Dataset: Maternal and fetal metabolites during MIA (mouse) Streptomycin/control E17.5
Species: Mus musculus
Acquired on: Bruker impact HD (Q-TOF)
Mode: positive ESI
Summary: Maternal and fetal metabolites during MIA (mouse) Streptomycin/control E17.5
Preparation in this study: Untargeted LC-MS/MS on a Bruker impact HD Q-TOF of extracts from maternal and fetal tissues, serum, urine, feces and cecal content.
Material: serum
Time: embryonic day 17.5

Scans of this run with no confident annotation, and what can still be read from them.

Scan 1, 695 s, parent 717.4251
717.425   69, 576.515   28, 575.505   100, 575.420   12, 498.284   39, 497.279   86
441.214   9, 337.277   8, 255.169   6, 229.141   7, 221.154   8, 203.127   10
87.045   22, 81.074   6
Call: Unknown.

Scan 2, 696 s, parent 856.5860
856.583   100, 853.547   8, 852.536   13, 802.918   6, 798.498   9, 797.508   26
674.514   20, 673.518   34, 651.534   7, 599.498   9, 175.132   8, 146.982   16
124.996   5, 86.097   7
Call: Main product ions: 797.508 C45H75NaO8P+, 146.982 C2H5NaO4P+. Ion formula probably C48H84NNaO8P+. Class: Glycerophospholipids. (p = 0.58)

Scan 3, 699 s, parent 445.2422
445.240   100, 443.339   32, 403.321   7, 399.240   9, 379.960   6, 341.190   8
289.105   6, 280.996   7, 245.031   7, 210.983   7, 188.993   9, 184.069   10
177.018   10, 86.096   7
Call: Mass differences fit CH2O2 to 399.240.

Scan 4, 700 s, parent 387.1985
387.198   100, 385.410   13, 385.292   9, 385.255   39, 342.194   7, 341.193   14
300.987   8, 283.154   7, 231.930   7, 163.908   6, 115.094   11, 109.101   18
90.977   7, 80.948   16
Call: Mass differences fit CH2O2 to 341.193.

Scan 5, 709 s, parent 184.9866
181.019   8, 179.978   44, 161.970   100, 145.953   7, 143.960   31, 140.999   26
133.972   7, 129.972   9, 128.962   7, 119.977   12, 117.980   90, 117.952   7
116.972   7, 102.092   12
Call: Likely inorganic or metal-containing ion. (p = 0.80)

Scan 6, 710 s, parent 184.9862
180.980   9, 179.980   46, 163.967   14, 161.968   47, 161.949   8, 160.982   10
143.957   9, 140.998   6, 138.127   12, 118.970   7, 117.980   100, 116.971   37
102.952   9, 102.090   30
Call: Likely inorganic or metal-containing ion. (p = 0.80)

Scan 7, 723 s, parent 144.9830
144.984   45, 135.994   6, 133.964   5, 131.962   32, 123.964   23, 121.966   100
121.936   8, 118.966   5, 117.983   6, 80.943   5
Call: Likely inorganic or metal-containing ion. (p = 0.80)

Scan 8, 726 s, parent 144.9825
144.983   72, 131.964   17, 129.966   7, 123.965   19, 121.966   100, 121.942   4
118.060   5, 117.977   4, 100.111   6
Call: Likely inorganic or metal-containing ion. (p = 0.80)

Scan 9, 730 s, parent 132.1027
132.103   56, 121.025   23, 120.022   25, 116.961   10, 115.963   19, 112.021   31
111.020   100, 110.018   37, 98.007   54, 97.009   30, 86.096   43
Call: Ion C6H14NO2+, likely [M+H]+ of C6H13NO2; structure open. Much of the strong signal is not assigned to this ion.

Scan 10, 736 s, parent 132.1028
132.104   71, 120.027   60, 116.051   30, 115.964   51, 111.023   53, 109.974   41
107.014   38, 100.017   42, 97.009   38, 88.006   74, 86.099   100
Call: Composition C6H14NO2+; not identified further. Much of the strong signal is not assigned to this ion.

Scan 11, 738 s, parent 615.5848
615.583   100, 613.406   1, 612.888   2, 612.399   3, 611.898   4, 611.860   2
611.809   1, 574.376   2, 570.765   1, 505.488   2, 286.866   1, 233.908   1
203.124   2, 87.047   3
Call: Composition C38H76N2NaO2+; not identified further. Another ion of the same compound would help confirm this.

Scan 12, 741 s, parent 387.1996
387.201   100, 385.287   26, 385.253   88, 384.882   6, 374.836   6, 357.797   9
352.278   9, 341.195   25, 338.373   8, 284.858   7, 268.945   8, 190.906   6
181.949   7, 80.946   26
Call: Mass differences fit CH2O2 to 341.195.

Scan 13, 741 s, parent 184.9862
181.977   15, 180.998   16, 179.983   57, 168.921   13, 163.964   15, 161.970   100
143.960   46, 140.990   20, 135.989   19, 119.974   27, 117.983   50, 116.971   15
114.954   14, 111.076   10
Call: Likely inorganic or metal-containing ion. (p = 0.80)

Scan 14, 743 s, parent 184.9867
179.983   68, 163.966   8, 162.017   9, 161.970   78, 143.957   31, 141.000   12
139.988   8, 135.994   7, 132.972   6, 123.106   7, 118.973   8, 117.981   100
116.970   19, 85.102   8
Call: Likely inorganic or metal-containing ion. (p = 0.80)

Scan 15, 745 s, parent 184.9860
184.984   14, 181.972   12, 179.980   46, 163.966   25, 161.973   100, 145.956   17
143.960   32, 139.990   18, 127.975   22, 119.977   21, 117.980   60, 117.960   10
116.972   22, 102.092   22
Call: Likely inorganic or metal-containing ion. (p = 0.80)
